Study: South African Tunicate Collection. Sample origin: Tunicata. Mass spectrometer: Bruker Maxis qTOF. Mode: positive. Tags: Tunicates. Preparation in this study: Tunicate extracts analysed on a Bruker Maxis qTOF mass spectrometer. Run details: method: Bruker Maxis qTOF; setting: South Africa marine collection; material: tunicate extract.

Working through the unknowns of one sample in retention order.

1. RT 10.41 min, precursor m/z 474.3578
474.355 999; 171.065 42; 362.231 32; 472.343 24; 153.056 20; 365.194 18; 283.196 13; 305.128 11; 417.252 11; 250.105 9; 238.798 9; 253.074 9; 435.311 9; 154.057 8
Peaks explained: 362.231 C21H32NO4+, 171.065 C8H11O4+. Ion formula probably C29H48NO4+.

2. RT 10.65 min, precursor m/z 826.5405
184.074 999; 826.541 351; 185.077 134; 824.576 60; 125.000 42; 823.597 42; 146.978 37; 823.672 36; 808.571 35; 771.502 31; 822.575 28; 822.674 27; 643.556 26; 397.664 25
Likely formula C48H76NO8P ([M+H]+, ion C48H77NO8P+). Class: Glycerophospholipids. A better scan would help confirm this.

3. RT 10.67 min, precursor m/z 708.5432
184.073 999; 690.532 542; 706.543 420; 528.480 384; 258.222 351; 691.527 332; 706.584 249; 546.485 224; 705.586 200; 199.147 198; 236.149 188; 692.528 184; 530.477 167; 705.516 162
Precursor loses H2O to 690.532, C6H12O6 to 528.480.

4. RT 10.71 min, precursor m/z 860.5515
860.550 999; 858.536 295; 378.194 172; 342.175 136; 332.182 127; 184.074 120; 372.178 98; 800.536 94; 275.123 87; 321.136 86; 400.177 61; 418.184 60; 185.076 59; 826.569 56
Precursor loses H2S to 826.569, C2H4O2 to 800.536.

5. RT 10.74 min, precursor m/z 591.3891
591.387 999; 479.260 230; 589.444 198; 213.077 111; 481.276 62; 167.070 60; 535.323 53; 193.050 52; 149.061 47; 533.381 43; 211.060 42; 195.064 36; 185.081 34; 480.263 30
Assigned ions: 479.260 C24H40NaO8+, 213.077 C10H13O5+. Likely formula C32H56O8 ([M+Na]+, ion C32H56NaO8+).

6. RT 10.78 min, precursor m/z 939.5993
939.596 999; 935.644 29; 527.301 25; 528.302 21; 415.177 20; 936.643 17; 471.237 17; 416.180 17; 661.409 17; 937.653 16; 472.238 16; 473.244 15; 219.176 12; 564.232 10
Ion formula probably C56H84NaO10+.

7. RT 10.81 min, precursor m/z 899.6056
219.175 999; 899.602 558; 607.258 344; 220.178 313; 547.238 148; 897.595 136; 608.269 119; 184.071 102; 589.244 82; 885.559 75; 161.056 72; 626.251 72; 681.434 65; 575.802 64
Ion formula probably C56H83O9+. Another ion of the same compound would help confirm this.

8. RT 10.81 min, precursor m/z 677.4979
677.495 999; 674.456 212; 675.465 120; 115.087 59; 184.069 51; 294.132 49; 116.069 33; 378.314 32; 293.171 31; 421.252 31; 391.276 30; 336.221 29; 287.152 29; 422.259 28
By mass alone: 115.087 C5H11N2O+.

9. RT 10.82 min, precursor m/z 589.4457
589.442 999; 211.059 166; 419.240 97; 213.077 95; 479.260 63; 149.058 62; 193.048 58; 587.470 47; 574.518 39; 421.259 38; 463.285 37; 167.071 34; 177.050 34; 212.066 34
No confident match or formula.

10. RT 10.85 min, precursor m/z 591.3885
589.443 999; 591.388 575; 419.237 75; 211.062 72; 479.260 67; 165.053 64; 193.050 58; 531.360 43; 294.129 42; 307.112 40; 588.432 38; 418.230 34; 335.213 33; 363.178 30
Peaks explained: 479.260 C24H40NaO8+, 211.062 C10H11O5+, 165.053 C7H10NaO3+. Ion formula probably C32H56NaO8+. Some main peaks are unassigned, so the spectrum may be mixed.

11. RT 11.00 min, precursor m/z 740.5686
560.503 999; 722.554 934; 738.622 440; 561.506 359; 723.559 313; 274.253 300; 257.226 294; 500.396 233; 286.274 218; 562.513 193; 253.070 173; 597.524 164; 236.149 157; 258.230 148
Assigned ions: 722.554 C42H76NO8+, 560.503 C36H66NO3+, 274.253 C19H32N+. Likely the lipid HexCer 36:3;O3 (C42H77NO9, [M+H]+).

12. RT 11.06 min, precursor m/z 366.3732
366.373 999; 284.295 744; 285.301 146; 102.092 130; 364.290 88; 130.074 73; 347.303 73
Main product ions: 284.295 C18H38NO+, 102.092 C5H12NO+. [M+H]+ of C24H47NO; probably N-cyclohexyloctadecanamide, CCCCCCCCCCCCCCCCCC(=O)NC1CCCCC1 or a near isomer.
Chance of each structure for C24H47NO [M+H]+: N-cyclohexyloctadecanamide, CCCCCCCCCCCCCCCCCC(=O)NC1CCCCC1: 0.76 | something else: 0.24

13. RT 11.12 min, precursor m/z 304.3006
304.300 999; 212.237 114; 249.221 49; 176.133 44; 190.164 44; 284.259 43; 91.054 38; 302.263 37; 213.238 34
Ion formula C21H38N+; adduct and structure open.

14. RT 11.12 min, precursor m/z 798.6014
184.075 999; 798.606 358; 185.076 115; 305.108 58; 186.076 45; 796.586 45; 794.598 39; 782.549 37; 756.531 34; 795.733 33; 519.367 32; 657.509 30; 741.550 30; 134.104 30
Likely formula C45H84NO8P ([M+H]+, ion C45H85NO8P+). Class: Glycerophospholipids.

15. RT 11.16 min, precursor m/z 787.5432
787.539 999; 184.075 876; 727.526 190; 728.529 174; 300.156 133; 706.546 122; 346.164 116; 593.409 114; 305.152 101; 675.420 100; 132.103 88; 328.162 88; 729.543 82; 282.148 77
Precursor loses C2H4O2 to 727.526. By mass alone: 132.103 C6H14NO2+.

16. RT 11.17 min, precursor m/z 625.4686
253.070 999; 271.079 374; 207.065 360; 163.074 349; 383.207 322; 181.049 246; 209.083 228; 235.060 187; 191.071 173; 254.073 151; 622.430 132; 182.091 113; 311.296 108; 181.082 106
Main product ions: 253.070 C12H13O6+, 207.065 C11H11O4+. Ion formula probably C36H65O8+.

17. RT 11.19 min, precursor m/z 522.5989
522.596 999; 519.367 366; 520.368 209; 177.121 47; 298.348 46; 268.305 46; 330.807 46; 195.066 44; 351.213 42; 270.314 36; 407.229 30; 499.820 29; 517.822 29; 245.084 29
Ion formula C36H76N+; adduct and structure open. A better scan would help confirm this.

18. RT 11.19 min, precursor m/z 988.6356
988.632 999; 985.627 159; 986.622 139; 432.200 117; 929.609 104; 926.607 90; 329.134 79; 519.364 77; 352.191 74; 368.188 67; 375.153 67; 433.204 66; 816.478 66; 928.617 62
Precursor loses C2H4O2 to 928.617.

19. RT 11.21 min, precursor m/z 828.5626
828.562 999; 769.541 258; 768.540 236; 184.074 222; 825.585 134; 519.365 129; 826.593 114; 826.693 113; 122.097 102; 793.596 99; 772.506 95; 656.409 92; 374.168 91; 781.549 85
Precursor loses C4H8 to 772.506, C2H4O2 to 768.540. By mass alone: 122.097 C8H12N+.

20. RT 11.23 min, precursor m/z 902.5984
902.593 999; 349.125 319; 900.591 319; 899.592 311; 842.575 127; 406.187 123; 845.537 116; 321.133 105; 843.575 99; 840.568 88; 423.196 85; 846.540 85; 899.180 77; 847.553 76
Precursor loses C4H8 to 846.540, C2H4O2 to 842.575.

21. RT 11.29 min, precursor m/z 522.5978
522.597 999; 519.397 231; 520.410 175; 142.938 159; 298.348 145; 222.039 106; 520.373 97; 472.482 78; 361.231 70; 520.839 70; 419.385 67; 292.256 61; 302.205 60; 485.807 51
Ion formula C36H76N+; adduct and structure open. A better scan would help confirm this.

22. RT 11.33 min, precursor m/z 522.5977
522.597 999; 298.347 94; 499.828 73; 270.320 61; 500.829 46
Ion formula C36H76N+; adduct and structure open.

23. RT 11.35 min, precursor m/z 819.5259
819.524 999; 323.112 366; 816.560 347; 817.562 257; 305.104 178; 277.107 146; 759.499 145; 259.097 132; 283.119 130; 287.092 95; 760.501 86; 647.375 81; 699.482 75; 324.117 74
Peaks explained: 759.499 C42H72NaO10+, 647.375 C34H56NaO10+, 305.104 C16H17O6+, 287.092 C16H15O5+, 283.119 C14H19O6+, 259.097 C15H15O4+. Likely formula C44H76O12 ([M+Na]+, ion C44H76NaO12+).

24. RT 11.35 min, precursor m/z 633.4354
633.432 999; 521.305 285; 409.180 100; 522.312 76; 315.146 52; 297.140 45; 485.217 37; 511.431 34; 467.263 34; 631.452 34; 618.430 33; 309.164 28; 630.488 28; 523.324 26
Ion formula probably C35H62NaO8+. A better scan would help confirm this.

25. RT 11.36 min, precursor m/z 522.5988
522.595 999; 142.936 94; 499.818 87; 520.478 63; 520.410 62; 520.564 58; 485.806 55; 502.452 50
Ion formula C36H76N+; adduct and structure open. A better scan would help confirm this.

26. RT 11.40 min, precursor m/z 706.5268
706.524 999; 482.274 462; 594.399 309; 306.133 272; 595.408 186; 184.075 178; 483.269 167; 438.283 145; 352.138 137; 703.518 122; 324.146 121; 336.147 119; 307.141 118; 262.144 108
Candidate ion formulas, none certain: C41H72NO8+ 0.44.

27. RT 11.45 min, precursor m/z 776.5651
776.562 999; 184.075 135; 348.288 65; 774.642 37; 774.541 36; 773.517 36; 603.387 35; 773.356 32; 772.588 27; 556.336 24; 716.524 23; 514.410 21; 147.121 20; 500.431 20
Ion formula probably C45H79NO7P+.

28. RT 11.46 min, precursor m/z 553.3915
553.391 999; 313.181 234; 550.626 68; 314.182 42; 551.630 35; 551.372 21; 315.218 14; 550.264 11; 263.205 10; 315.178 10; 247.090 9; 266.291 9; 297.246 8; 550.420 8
Main product ions: 315.218 C17H31O5+, 313.181 C15H30NaO3S+. Ion formula probably C30H58NaO5S+.
Chance of each structure for C30H58O5S [M+Na]+: Didodecyl 3,3'-sulphinylbispropionate, CCCCCCCCCCCCOC(=O)CC[S+]([O-])CCC(=O)OCCCCCCCCCCCC: 0.37 | something else: 0.63

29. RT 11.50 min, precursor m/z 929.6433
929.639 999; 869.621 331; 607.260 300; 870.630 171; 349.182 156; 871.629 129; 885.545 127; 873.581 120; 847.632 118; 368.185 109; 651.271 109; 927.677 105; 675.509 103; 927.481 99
Precursor loses C4H8 to 873.581, C2H4O2 to 869.621.
